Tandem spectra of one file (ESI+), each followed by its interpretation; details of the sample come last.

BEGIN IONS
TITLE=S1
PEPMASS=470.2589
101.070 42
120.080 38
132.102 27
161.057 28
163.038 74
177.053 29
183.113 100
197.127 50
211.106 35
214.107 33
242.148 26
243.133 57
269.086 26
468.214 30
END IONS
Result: Likely formula C21H35N5O7 ([M+H]+, ion C21H36N5O7+). This scan alone may not settle the call. (p = 0.79). Retention 4.0 min.
Assigned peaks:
- 269.086: C10H13N4O5+
- 243.133: C11H19N2O4+
- 242.148: C11H20N3O3+
- 183.113: C9H15N2O2+
- 177.053: C8H7N3O2+•
- 163.038: C9H7O3+
- 132.102: C6H14NO2+
- 120.080: C8H10N+
- 101.070: C4H9N2O+
Chance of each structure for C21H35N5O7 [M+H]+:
- CC(C)CC(NC(=O)C(CCC(N)=O)NC(=O)C(NC(=O)C1CCC(=O)N1)C(C)C)C(=O)O (in silico) 0.06
- CCC(C)C(NC(=O)C(CCC(N)=O)NC(=O)C(NC(=O)C1CCC(=O)N1)C(C)C)C(=O)O (in silico) 0.06
- none of these 0.88

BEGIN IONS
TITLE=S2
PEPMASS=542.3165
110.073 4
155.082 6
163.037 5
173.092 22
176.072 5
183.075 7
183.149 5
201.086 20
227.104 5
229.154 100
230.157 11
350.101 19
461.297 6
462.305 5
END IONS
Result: Likely formula C25H43N5O8 ([M+H]+, ion C25H44N5O8+). Class: Polypeptides. This scan alone may not settle the call. (p = 0.92). Retention 4.1 min.
Assigned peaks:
- 461.297: C21H41N4O7+ (C4H3NO lost)
- 229.154: C11H21N2O3+
- 201.086: C8H13N2O4+
- 183.149: C10H19N2O+
- 183.075: C8H11N2O3+
- 173.092: C7H13N2O3+

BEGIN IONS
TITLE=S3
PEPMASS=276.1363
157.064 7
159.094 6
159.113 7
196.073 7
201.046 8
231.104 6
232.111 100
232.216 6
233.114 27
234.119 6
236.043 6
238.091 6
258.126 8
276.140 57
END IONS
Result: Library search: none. Candidate ion formulas, none certain: C19H18NO+ 0.65. If right, neutral C19H17NO, [M+H]+. Assuming C19H18NO+: fragments: 258.126 C19H16N+, 232.111 C17H14N+, 157.064 C11H9O+. Retention 4.7 min.

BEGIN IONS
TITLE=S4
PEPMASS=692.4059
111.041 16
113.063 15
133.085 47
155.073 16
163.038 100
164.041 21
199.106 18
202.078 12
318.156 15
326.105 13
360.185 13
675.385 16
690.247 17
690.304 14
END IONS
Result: Best ion formula, uncertain: C30H62NO16+. This ion alone may not settle the call. (p = 0.79). Retention 4.2 min.
Assigned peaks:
- 360.185: C13H30NO10+
- 202.078: C16H10+•
- 163.038: C9H7O3+
- 155.073: C11H9N+•
- 133.085: C6H13O3+

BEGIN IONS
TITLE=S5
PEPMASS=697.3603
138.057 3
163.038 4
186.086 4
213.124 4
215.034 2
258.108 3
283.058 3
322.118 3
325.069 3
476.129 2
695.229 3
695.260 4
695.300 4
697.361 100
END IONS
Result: Likely formula C30H58O16 ([M+Na]+, ion C30H58NaO16+). This ion alone may not settle the call. (p = 0.78). Retention 4.2 min.
Assigned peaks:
- 697.361: C30H58NaO16+ (precursor)
- 215.034: C12H7O4+
- 163.038: C9H7O3+

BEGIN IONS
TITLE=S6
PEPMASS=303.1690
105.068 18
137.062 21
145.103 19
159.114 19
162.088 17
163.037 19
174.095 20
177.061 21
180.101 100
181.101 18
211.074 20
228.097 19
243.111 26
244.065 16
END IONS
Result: Best ion formula, uncertain: C17H23N2O3+. This scan alone may not settle the call. Much of the strong signal is not assigned to this ion. Retention 4.4 min.

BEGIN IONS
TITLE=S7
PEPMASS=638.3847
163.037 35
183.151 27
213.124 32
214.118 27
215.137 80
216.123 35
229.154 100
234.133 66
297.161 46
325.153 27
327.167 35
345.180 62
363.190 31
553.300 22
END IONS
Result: Likely formula C30H51N7O8 ([M+H]+, ion C30H52N7O8+). Class: Polypeptides. This scan alone may not settle the call. (p = 0.84). Retention 4.3 min.
Assigned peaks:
- 363.190: C19H27N2O5+
- 325.153: C19H21N2O3+
- 297.161: C18H21N2O2+
- 234.133: C10H20NO5+
- 229.154: C11H21N2O3+
- 214.118: C9H16N3O3+
- 213.124: C10H17N2O3+

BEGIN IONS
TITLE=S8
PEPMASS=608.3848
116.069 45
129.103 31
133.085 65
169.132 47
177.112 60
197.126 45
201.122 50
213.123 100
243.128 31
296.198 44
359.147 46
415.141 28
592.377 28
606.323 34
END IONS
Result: Composition C26H58NO14+; not identified further. This scan alone may not settle the call. Much of the strong signal is not assigned to this ion. Retention 4.1 min.

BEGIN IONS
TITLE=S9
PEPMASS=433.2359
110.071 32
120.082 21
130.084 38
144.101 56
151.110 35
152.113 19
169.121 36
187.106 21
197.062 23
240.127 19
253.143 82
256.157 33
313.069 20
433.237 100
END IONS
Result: Best ion formula, uncertain: C20H37N2O6S+. This scan alone may not settle the call. (p = 0.72). Retention 4.0 min.
Assigned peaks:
- 433.237: C20H37N2O6S+ (precursor)
- 253.143: C14H21O4+
- 240.127: C12H20N2OS+•
- 197.062: C10H13O2S+
- 187.106: C8H15N2O3+
- 169.121: C10H17O2+
- 151.110: C10H15O+
- 144.101: C7H14NO2+

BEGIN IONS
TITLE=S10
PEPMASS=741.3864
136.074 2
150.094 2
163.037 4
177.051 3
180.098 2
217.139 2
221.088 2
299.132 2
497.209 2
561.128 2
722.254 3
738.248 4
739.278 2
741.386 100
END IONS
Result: Best ion formula, uncertain: C32H62NaO17+. This ion alone may not settle the call. Retention 4.3 min.

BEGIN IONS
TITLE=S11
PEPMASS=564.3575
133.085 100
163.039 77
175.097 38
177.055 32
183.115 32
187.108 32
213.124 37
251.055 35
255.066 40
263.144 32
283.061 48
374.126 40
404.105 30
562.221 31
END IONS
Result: Composition C24H54NO13+; not identified further. This scan alone may not settle the call. Retention 3.9 min.

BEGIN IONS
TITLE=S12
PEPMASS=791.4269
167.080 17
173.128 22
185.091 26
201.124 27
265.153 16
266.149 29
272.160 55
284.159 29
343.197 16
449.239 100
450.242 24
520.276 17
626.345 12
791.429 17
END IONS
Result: Tentatively CC(NC(=O)C(NC(=O)C(N)C(C)O)C(C)C)C(=O)NC(C)C(=O)N1CCCC1C(=O)NC(CO)C(=O)NC(C(=O)NC(Cc1ccccc1)C(=O)O)C(C)C or a related isomer (C37H58N8O11, [M+H]+). Class: Polypeptides. (p = 0.52). Retention 4.3 min.
Assigned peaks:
- 791.429: C37H59N8O11+ (precursor)
- 284.159: C13H22N3O4+
- 266.149: C13H20N3O3+
- 265.153: C14H21N2O3+
- 201.124: C9H17N2O3+
- 185.091: C8H13N2O3+
- 173.128: C8H17N2O2+
- 167.080: C8H11N2O2+
Chance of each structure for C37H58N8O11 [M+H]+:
- CC(NC(=O)C(NC(=O)C(N)C(C)O)C(C)C)C(=O)NC(C)C(=O)N1CCCC1C(=O)NC(CO)C(=O)NC(C(=O)NC(Cc1ccccc1)C(=O)O)C(C)C 0.39
- none of these 0.61

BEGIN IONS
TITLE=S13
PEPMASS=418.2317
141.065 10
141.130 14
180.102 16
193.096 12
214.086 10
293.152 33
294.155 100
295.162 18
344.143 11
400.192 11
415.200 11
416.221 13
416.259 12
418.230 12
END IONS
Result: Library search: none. No formula scored well. Low-mass fragments fit 141.065 C6H9N2O2+. Retention 4.4 min.

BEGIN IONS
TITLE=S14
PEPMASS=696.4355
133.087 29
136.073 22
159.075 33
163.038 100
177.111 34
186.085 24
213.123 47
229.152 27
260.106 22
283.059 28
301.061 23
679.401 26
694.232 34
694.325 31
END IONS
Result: Best ion formula, uncertain: C30H66NO16+. This scan alone may not settle the call. Retention 4.3 min.

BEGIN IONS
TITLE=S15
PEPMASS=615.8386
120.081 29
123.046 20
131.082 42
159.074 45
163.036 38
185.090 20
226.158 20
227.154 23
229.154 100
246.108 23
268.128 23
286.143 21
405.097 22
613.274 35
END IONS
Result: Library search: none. No formula scored well. Low-mass fragments fit 120.081 C8H10N+. Possible markers: 120.081 (phenylalanine immonium). Retention 4.5 min.

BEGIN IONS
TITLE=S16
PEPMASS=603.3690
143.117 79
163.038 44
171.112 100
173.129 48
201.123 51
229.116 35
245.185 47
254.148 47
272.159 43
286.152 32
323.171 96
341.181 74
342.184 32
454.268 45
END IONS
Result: Likely formula C27H50N6O9 ([M+H]+, ion C27H51N6O9+). (p = 0.88). Retention 4.2 min.
Assigned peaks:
- 454.268: C26H36N3O4+
- 272.159: C12H22N3O4+
- 245.185: C12H25N2O3+
- 229.116: C8H15N5O3+•
- 201.123: C9H17N2O3+
- 173.129: C8H17N2O2+
- 171.112: C8H15N2O2+
- 163.038: C9H7O3+
- 143.117: C7H15N2O+

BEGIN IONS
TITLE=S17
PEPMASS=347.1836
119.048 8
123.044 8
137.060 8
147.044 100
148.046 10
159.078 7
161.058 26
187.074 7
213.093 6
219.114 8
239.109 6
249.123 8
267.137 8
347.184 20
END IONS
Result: Best ion formula, uncertain: C20H27O5+. (p = 0.55). Retention 4.3 min.
Assigned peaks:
- 347.184: C20H27O5+ (precursor)
- 267.137: C18H19O2+ (C2H8O3 lost)
- 187.074: C12H11O2+
- 161.058: C10H9O2+
- 147.044: C9H7O2+
- 137.060: C8H9O2+
- 123.044: C7H7O2+

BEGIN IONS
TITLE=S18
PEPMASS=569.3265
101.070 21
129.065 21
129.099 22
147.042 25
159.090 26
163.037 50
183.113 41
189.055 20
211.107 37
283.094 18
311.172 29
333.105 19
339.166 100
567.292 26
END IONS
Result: Likely formula C26H44N6O8 ([M+H]+, ion C26H45N6O8+). This scan alone may not settle the call. (p = 0.89). Retention 4.4 min.
Assigned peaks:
- 339.166: C15H23N4O5+
- 211.107: C10H15N2O3+
- 189.055: C11H9O3+
- 163.037: C7H5N3O2+•
- 147.042: C7H5N3O+•
Chance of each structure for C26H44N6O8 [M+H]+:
- CCC(C)C(NC(=O)C(CCC(N)=O)NC(=O)C(NC(=O)C1CCC(=O)N1)C(C)C)C(=O)NC(C(=O)O)C(C)C (in silico) 0.07
- CC(C)CC(NC(=O)C(CCC(N)=O)NC(=O)C(NC(=O)C1CCC(=O)N1)C(C)C)C(=O)NC(C(=O)O)C(C)C (in silico) 0.03
- none of these 0.90

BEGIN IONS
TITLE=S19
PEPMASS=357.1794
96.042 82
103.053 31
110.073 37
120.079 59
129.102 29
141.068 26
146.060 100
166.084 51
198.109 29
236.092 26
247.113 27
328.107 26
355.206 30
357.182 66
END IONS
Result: Best ion formula, uncertain: C20H25N2O4+. This scan alone may not settle the call. Retention 4.0 min.

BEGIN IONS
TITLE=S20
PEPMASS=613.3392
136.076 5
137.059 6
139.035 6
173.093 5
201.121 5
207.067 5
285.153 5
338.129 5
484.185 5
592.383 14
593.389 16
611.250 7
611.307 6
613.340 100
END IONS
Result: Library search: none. No formula scored well. Low-mass fragments fit 136.076 C8H10NO+. Possible markers: 136.076 (tyrosine immonium). Retention 4.1 min.

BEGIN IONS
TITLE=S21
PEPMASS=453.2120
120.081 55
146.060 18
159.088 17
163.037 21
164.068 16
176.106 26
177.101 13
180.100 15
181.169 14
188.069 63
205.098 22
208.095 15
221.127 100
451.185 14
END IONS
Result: Likely formula C24H28N4O5 ([M+H]+, ion C24H29N4O5+). (p = 0.78). Retention 4.4 min.
Assigned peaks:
- 221.127: C12H17N2O2+
- 188.069: C11H10NO2+
- 181.169: C11H21N2+
- 180.100: C8H12N4O+•
- 177.101: C10H13N2O+
- 176.106: C11H14NO+
- 163.037: C7H5N3O2+•
- 159.088: C5H11N4O2+
- 146.060: C9H8NO+
- 120.081: C8H10N+
Chance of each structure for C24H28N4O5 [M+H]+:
- CC(O)C(N)C(=O)NC(Cc1ccccc1)C(=O)NC(Cc1c[nH]c2ccccc12)C(=O)O 0.17
- CC(O)C(NC(=O)C(N)Cc1ccccc1)C(=O)NC(Cc1c[nH]c2ccccc12)C(=O)O 0.09
- NC(CCO)C(=O)NC(Cc1ccccc1)C(=O)NC(Cc1c[nH]c2ccccc12)C(=O)O (in silico) 0.05
- NC(Cc1ccccc1)C(=O)NC(CCO)C(=O)NC(Cc1c[nH]c2ccccc12)C(=O)O (in silico) 0.04
- none of these 0.65

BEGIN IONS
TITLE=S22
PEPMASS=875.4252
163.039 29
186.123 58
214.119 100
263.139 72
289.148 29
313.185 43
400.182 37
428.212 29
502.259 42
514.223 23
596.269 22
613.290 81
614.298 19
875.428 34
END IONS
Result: Best ion formula, uncertain: C39H59N10O13+. (p = 0.58). Retention 4.0 min.
Assigned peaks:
- 875.428: C39H59N10O13+ (precursor)
- 263.139: C14H19N2O3+
- 214.119: C9H16N3O3+
- 186.123: C8H16N3O2+
- 163.039: C9H7O3+

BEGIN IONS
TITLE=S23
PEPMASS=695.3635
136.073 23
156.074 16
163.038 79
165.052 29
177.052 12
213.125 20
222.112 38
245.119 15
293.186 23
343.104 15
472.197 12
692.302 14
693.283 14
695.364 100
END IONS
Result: Best ion formula, uncertain: C37H51N4O9+. This scan alone may not settle the call. (p = 0.71). Retention 4.0 min.
Assigned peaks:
- 695.364: C37H51N4O9+ (precursor)
- 293.186: C16H25N2O3+
- 245.119: C18H15N+•
- 222.112: C12H16NO3+
- 213.125: C13H15N3+•
- 177.052: C8H7N3O2+•
- 165.052: C7H7N3O2+•
- 163.038: C9H7O3+
Chance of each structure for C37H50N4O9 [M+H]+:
- NCCCN(CCCCN(CCCNC(=O)CCc1ccc(O)c(O)c1)C(=O)CCc1ccc(O)c(O)c1)C(=O)CCc1ccc(O)c(O)c1 0.16
- O=C(CCc1ccc(O)c(O)c1)NCCCNCCCCN(CCCNC(=O)CCc1ccc(O)c(O)c1)C(=O)CCc1ccc(O)c(O)c1 (in silico) 0.07
- none of these 0.77

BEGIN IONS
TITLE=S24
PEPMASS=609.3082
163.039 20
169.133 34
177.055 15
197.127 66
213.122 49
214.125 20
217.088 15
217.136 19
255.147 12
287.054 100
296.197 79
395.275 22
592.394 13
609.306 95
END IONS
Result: Best ion formula, uncertain: C26H50NaO14+. This ion alone may not settle the call. Retention 3.9 min.

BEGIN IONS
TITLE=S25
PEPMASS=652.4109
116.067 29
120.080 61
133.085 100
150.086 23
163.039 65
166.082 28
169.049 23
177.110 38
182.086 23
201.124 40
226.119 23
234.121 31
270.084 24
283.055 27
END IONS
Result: Composition C28H62NO15+; not identified further. This scan alone may not settle the call. Retention 4.2 min.

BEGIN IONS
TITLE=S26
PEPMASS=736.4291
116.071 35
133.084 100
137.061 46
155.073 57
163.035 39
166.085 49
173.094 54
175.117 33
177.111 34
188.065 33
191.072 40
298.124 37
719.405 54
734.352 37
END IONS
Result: Best ion formula, uncertain: C32H66NO17+. This scan alone may not settle the call. Retention 4.3 min.

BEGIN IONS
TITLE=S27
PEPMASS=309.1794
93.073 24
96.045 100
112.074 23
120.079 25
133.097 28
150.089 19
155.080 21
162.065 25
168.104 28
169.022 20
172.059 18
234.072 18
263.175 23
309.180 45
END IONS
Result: Best ion formula, uncertain: C16H25N2O4+. This scan alone may not settle the call. Retention 4.2 min.

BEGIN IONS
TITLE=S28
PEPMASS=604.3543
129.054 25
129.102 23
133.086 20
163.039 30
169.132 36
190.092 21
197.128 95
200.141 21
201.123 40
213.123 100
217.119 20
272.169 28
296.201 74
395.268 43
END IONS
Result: Best ion formula, uncertain: C26H54NO14+. This scan alone may not settle the call. Retention 3.9 min.

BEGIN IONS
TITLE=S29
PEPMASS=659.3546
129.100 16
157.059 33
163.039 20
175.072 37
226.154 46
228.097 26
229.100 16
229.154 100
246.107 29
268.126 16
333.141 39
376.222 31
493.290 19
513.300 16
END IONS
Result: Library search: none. No formula scored well. Retention 4.4 min.

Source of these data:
Organisms in the study include: Homo sapiens, Rattus norvegicus
MS platform: maXis
Preparation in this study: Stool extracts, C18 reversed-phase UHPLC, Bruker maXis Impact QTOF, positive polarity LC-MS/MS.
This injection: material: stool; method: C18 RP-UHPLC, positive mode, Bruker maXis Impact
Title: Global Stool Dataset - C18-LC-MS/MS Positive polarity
